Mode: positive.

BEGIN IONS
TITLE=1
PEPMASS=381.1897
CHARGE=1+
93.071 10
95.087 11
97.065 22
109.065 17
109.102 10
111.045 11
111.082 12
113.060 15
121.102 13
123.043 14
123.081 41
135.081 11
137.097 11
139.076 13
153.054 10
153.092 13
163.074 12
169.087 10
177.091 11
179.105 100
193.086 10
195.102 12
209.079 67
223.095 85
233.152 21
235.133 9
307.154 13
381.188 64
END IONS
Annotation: Ranked ion formulas (unconfirmed): C18H30NaO7+ (96% of fragment height). Small ions: 137.097 C9H13O+, 121.102 C9H13+, 111.082 C7H11O+, 111.045 C6H7O2+, 109.102 C8H13+, 97.065 C6H9O+, 95.087 C7H11+, 93.071 C7H9+. Retention time: 13.2 min.

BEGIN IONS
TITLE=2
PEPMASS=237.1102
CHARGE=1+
57.035 7 C3H5O+
95.086 12 C7H11+
97.066 8 C6H9O+
107.086 12 C8H11+
109.065 9 C7H9O+
109.102 12 C8H13+
113.060 7 C6H9O2+
119.086 8 C9H11+
121.102 12 C9H13+
123.043 8 C5H8NaO2+
123.081 27
125.096 10 C8H13O+
133.102 7 C10H13+
135.117 7 C10H15+
137.097 58 C9H13O+
139.076 9 C8H11O2+
149.096 7 C10H13O+
159.117 19
161.096 9 C11H13O+
163.074 8 C8H12NaO2+
173.133 7
177.090 32 C9H14NaO2+
177.128 18
179.107 100 C11H15O2+
191.107 12
219.103 7
219.138 13
237.111 39 precursor
END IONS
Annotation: Ion formula probably C11H18NaO4+. (p = 0.59). Retention time: 13.1 min.

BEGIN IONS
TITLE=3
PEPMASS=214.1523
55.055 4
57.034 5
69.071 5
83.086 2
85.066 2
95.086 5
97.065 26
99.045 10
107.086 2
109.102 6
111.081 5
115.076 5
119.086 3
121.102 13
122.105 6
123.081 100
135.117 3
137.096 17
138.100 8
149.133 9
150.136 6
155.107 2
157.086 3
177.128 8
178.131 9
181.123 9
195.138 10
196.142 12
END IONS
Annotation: Ion C12H21O3+, likely [M+H]+ of C12H20O3; structure open. What was isolated is the M+1 isotope of that ion. (p = 0.87). Retention time: 13.1 min.

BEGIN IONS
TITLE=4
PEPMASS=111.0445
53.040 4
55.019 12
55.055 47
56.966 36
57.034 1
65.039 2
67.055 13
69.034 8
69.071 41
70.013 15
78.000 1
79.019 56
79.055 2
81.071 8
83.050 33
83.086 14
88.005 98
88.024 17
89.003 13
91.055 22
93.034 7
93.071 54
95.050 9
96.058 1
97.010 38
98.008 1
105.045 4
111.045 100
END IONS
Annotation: Ion C6H7O2+, likely [M+H]+ of C6H6O2; structure open. Retention time: 13.1 min.

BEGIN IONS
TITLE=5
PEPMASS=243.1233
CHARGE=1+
57.071 33 C4H9+
69.071 32 C5H9+
71.086 37 C5H11+
81.071 50 C6H9+
83.086 24 C6H11+
95.086 77 C7H11+
97.065 47 C6H9O+
99.045 21 C5H7O2+
99.081 24 C6H11O+
107.086 42 C8H11+
109.065 84 C7H9O+
109.102 62 C8H13+
111.045 51 C6H7O2+
113.060 49 C6H9O2+
119.086 42 C9H11+
121.102 54 C9H13+
123.081 95
123.117 36 C9H15+
125.096 22 C8H13O+
127.076 26 C7H11O2+
137.096 51 C9H13O+
139.076 26 C8H11O2+
161.133 65
165.091 26 C10H13O2+
169.086 28 C9H13O3+
179.143 100
197.154 21
207.139 79
END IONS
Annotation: Ion C12H19O5+, likely [M+H]+ of C12H18O5; structure open. (p = 0.79). Retention time: 13.1 min.

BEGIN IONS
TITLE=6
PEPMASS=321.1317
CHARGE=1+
69.071 1 C5H9+
71.050 1 C4H7O+
93.071 2 C7H9+
95.086 3 C7H11+
97.066 6 C6H9O+
99.045 2 C5H7O2+
99.081 1 C6H11O+
101.060 2 C5H9O2+
107.086 3 C8H11+
109.066 3 C7H9O+
111.045 3 C6H7O2+
111.081 3 C7H11O+
113.060 5 C6H9O2+
115.076 4 C6H11O2+
121.102 2 C9H13+
123.081 6
137.097 2 C9H13O+
149.023 2 C8H5O3+
193.085 1 C9H14NaO3+
205.123 1 C13H17O2+
233.116 9 C12H18NaO3+
233.152 11 C13H22NaO2+
259.167 3
261.110 24 C13H18NaO4+
275.164 3
303.123 1 C15H20NaO5+
303.158 4
321.131 100 precursor
END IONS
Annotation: Ion C15H22NaO6+, likely [M+Na]+ of C15H22O6; structure open. (p = 0.76). Retention time: 13.1 min.

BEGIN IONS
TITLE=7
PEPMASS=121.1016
53.039 3
56.050 3
56.966 3
57.034 2
59.050 6
62.930 2
65.039 2
66.090 1
67.055 6 C5H7+
77.039 5 C6H5+
79.055 22 C6H7+
84.960 100
85.946 2
89.003 6
91.055 25 C7H7+
93.071 99 C7H9+
94.066 6
95.050 27
98.008 3
101.056 2
102.971 8
103.055 9
104.071 14
105.045 8
105.071 32 C8H9+
115.926 1
119.086 3
121.102 68 precursor
END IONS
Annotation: The ion is C9H13+. (p = 1.00). Retention time: 13.1 min.
Chance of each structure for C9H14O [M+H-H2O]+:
- 2-methylocta-3,5,7-trien-2-ol, C=CC=CC=CC(C)(C)O, p=0.06
- nona-3,5,7-trien-2-ol, CC=CC=CC=CC(C)O, p=0.06
- 2,6-dimethylhept-5-en-3-yn-2-ol, CC(C)=CC#CC(C)(C)O, p=0.04
- other, p=0.84

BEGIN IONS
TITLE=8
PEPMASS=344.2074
95.086 27 C7H11+
97.065 60 C6H9O+
99.045 100 C5H7O2+
99.081 14 C6H11O+
101.060 17 C5H9O2+
107.086 16 C8H11+
109.065 34 C7H9O+
109.102 22 C8H13+
111.045 14 C6H7O2+
111.081 21 C7H11O+
113.060 24 C6H9O2+
115.076 26 C6H11O2+
121.102 16 C9H13+
123.081 80
127.076 15 C7H11O2+
137.097 25 C9H13O+
139.076 22 C8H11O2+
141.091 25 C8H13O2+
151.076 15 C9H11O2+
157.086 39 C8H13O3+
169.086 25 C9H13O3+
179.107 14 C11H15O2+
209.117 16
263.165 16 C16H23O3+
267.159 20
291.160 31 C17H23O4+
291.196 17
309.171 45 C17H25O5+
END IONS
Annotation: Ion C17H30NO6+, likely [M+NH4]+ of C17H26O6; structure open. (p = 0.89). Retention time: 13.1 min.

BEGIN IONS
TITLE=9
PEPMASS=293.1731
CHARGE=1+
81.071 2
95.050 3
95.086 3
97.066 3
107.086 2
109.065 2
109.102 4 C8H13+
111.045 2
111.081 2
119.086 2
121.102 3
123.042 6 C5H8NaO2+
123.081 18
135.081 2
137.096 2
139.076 3
147.118 3
151.113 2
155.069 3
175.112 4 C12H15O+
177.091 3
179.069 5 C8H12NaO3+
205.122 2
217.123 3
233.115 45 C12H18NaO3+
235.131 87 C12H20NaO3+
236.134 3
293.173 100 precursor
END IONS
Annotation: Ion formula probably C15H26NaO4+. (p = 0.65). Retention time: 13.1 min.

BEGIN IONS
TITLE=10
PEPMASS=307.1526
81.071 1 C6H9+
95.086 5 C7H11+
97.066 7 C6H9O+
99.045 4 C5H7O2+
109.065 3 C7H9O+
109.102 2 C8H13+
111.045 1 C6H7O2+
111.081 2 C7H11O+
113.060 6 C6H9O2+
115.076 2 C6H11O2+
123.042 6 C5H8NaO2+
123.081 9
125.022 9 C4H6NaO3+
137.060 1 C8H9O2+
137.096 3 C9H13O+
139.076 2 C8H11O2+
179.107 4 C11H15O2+
191.069 1 C9H12NaO3+
209.079 4 C9H14NaO4+
219.137 1 C12H20NaO2+
233.116 3 C12H18NaO3+
247.131 15 C13H20NaO3+
249.111 4 C12H18NaO4+
249.147 2 C13H22NaO3+
263.163 1 C14H24NaO3+
289.142 6 C15H22NaO4+
289.181 3
307.153 100 precursor
END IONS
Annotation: Ion C15H24NaO5+, likely [M+Na]+ of C15H24O5; structure open. (p = 0.84). Retention time: 13.2 min.
Chance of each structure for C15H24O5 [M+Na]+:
- CC1CCC2C(C)CCC3C(C)C(=O)OC(O1)C23OO, p=0.19
- Dihydroartemisinin, CC1CCC2C(C)C(O)OC3OC4(C)CCC1C32OO4, p=0.05
- CCC12OC3(O)C(C)C(OC(C(C)C=O)(O1)C3C)C2C, p=0.03
- other, p=0.73

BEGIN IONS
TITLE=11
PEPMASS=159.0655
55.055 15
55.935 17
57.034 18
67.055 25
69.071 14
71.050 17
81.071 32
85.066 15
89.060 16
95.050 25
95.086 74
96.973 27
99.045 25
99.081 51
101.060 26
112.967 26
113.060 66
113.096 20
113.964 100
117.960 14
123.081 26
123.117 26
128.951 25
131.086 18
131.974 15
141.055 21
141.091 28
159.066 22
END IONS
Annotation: Ion C7H11O4+, likely [M+H]+ of C7H10O4; structure open. Retention time: 13.0 min.

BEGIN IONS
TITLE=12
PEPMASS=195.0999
69.071 28 C5H9+
81.071 17 C6H9+
83.086 16 C6H11+
93.070 26 C7H9+
95.086 23 C7H11+
107.086 33 C8H11+
109.065 17 C7H9O+
109.102 19 C8H13+
111.045 35 C6H7O2+
111.081 34 C7H11O+
119.086 16 C9H11+
121.102 37 C9H13+
123.042 92 C5H8NaO2+
135.081 21 C9H11O+
135.117 43
137.060 22
137.096 72 C9H13O+
149.097 18
149.133 34
153.091 29 C9H13O2+
153.127 19
159.117 20
163.076 14
169.035 22
177.055 27
177.092 22
177.128 45
195.101 100 precursor
END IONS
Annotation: Ion C9H16NaO3+, likely [M+Na]+ of C9H16O3; structure open. Another ion of the same compound would help confirm this. (p = 0.82). Retention time: 13.0 min.

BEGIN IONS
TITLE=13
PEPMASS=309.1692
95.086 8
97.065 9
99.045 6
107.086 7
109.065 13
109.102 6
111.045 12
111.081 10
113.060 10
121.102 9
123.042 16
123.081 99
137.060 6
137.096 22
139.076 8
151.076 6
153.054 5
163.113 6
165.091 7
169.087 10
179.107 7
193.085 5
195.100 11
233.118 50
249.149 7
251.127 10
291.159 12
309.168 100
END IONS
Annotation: Precursor loses H2O to 291.159. Small ions: 121.102 C9H13+, 111.081 C7H11O+, 111.045 C6H7O2+, 109.102 C8H13+, 109.065 C7H9O+, 107.086 C8H11+, 97.065 C6H9O+, 95.086 C7H11+. Retention time: 13.1 min.

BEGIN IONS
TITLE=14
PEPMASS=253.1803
83.086 20 C6H11+
93.071 23 C7H9+
95.086 27 C7H11+
97.065 20 C6H9O+
107.086 36 C8H11+
109.065 21 C7H9O+
109.102 32 C8H13+
111.081 32 C7H11O+
113.060 27 C6H9O2+
119.086 34 C9H11+
121.063 46
121.102 39 C9H13+
123.042 53
123.081 100
133.101 27 C10H13+
135.081 56 C9H11O+
137.060 32 C8H9O2+
137.096 21 C9H13O+
147.117 26 C11H15+
151.112 30 C10H15O+
153.091 40 C9H13O2+
165.090 33
175.112 70 C12H15O+
177.091 41
193.123 52 C12H17O2+
195.102 78 C11H15O3+
217.123 24
235.133 29
END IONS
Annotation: Ion C15H25O3+, likely [M+H]+ of C15H24O3; structure open. (p = 0.82). Retention time: 13.2 min.

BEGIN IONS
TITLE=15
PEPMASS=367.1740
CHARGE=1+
95.086 8 C7H11+
97.065 23 C6H9O+
99.045 12 C5H7O2+
107.086 9 C8H11+
109.065 16 C7H9O+
109.102 11 C8H13+
111.044 8 C6H7O2+
111.081 11 C7H11O+
113.060 12 C6H9O2+
121.101 14 C9H13+
123.042 100 C5H8NaO2+
123.081 48
137.059 11 C6H10NaO2+
137.097 11 C9H13O+
139.075 15 C8H11O2+
151.075 8
153.091 9 C9H13O2+
165.053 13 C7H10NaO3+
165.091 9 C10H13O2+
179.106 10 C9H16NaO2+
181.086 13
193.084 50 C9H14NaO3+
195.101 11 C9H16NaO3+
207.100 12 C10H16NaO3+
233.116 9 C12H18NaO3+
253.105 10 C11H18NaO5+
307.153 20 C15H24NaO5+
367.169 21
END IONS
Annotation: Ion formula probably C17H28NaO7+. Another ion of the same compound would help confirm this. (p = 0.51). Retention time: 13.2 min.

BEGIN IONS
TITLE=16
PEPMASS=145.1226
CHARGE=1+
55.055 21 C4H7+
57.035 26 C3H5O+
57.071 31 C4H9+
62.930 16
67.055 19 C5H7+
69.034 16 C4H5O+
69.071 18 C5H9+
71.050 31 C4H7O+
81.071 79 C6H9+
83.086 14 C6H11+
85.029 62
85.065 33 C5H9O+
85.946 16
87.045 14 C4H7O2+
89.061 32
99.045 23
99.081 69 C6H11O+
103.076 14 C5H11O2+
103.956 21
109.065 38
109.102 25 C8H13+
121.967 100
122.020 28
126.972 18
127.039 14
127.076 46
127.112 36 C8H15O+
145.123 19 precursor
END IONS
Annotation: Ion C8H17O2+, likely [M+H]+ of C8H16O2; structure open. (p = 0.98). Retention time: 13.1 min.

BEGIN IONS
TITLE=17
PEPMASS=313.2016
81.071 20 C6H9+
95.086 32 C7H11+
97.065 43 C6H9O+
99.045 28 C5H7O2+
101.060 40 C5H9O2+
107.086 27 C8H11+
109.065 35 C7H9O+
109.102 33 C8H13+
111.081 27 C7H11O+
113.060 71 C6H9O2+
119.086 19 C9H11+
121.102 27 C9H13+
123.081 100
125.060 22 C7H9O2+
125.096 33 C8H13O+
137.096 73 C9H13O+
139.076 44 C8H11O2+
141.091 20 C8H13O2+
159.118 20 C12H15+
169.086 22 C9H13O3+
177.128 41 C12H17O+
179.107 95 C11H15O2+
195.139 37 C12H19O2+
197.118 34 C11H17O3+
219.139 48 C14H19O2+
235.133 32 C14H19O3+
237.149 52 C14H21O3+
277.181 20 C17H25O3+
END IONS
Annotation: Ion C17H29O5+, likely [M+H]+ of C17H28O5; structure open. (p = 0.82). Retention time: 13.0 min.

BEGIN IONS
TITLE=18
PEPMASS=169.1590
57.071 4
67.055 6 C5H7+
69.071 16 C5H9+
71.050 5 C4H7O+
73.066 5 C4H9O+
79.055 6 C6H7+
81.071 46 C6H9+
83.086 5 C6H11+
85.029 4
93.071 8
95.086 29 C7H11+
99.081 4
107.086 23 C8H11+
109.065 100
109.102 25 C8H13+
111.045 14
111.081 5 C7H11O+
111.117 6 C8H15+
113.060 4
123.081 39
123.117 16 C9H15+
127.039 4
127.076 7
133.102 6
141.091 4
151.076 5
151.112 9
151.148 17 C11H19+
END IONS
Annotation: Ion C11H21O+, likely [M+H]+ of C11H20O; structure open. (p = 0.87). Retention time: 13.2 min.
Chance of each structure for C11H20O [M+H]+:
- 4,8-Dimethylnona-3,7-dien-2-ol, CC(C)=CCCC(C)=CC(C)O, p=0.09
- 5,7-dimethylnon-5-en-2-one, CCC(C)C=C(C)CCC(C)=O, p=0.07
- 6,8-dimethylnon-5-en-2-one, CC(=O)CCC=C(C)CC(C)C, p=0.06
- 5-methyldec-5-en-2-one, CCCCC=C(C)CCC(C)=O, p=0.06
- other, p=0.72

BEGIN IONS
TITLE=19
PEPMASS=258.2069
73.066 30 C4H9O+
81.071 24 C6H9+
95.050 26 C6H7O+
95.086 25 C7H11+
97.065 18 C6H9O+
99.081 16 C6H11O+
101.060 17 C5H9O2+
109.102 56 C8H13+
111.045 76 C6H7O2+
111.081 68 C7H11O+
113.060 100 C6H9O2+
121.102 33 C9H13+
123.081 39
123.117 19 C9H15+
125.097 19 C8H13O+
135.117 16 C10H15+
137.096 19 C9H13O+
177.128 21 C12H17O+
181.123 21 C11H17O2+
183.102 54
195.139 87 C12H19O2+
205.123 46
223.064 62
223.134 90
223.169 30
225.043 24
240.168 22
241.144 88
END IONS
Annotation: Ion C14H28NO3+, likely [M+NH4]+ of C14H24O3; structure open. (p = 0.75). Retention time: 13.2 min.

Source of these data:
Source given for the study: C57BL/6
Mass spectrometer: Q-Exactive
Study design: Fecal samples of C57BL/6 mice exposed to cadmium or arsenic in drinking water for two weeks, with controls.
Sample: method: nanoLC Q-Exactive positive DDA
Study: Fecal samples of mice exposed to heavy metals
